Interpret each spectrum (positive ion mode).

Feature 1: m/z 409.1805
72.081;759 = C4H10N+
84.045;133 = C4H6NO+
104.108;108 = C5H14NO+
118.088;999
126.057;286
130.051;113 = C5H8NO3+
166.088;107 = C9H12NO2+
172.063;90
176.073;87
181.099;229
184.100;405
185.101;94
208.063;303
230.102;407 = C10H16NO5+
247.128;804 = C10H19N2O5+
248.136;98
324.005;147
325.143;122
Which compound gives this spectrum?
Ion C16H29N2O10+, likely [M+H]+ of C16H28N2O10; structure open. Observed at 0.5 min.

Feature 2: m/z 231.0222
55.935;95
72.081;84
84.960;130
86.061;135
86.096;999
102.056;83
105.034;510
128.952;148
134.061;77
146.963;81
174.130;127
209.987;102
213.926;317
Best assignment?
Unassigned. Observed at 1.3 min.

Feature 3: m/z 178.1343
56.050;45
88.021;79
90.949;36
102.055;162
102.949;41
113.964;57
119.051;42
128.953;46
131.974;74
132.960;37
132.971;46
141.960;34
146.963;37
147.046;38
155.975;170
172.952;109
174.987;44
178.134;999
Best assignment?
Small ions: 56.050 C3H6N+. Observed at 1.0 min.

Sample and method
Sample origin: Homo sapiens
Mass spectrometer: Q Exactive
Preparation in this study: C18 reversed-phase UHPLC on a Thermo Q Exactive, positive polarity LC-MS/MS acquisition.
Method: C18 RP-UHPLC, positive mode, Q Exactive
Material: blood plasma
Data set: ONR HumanStudy
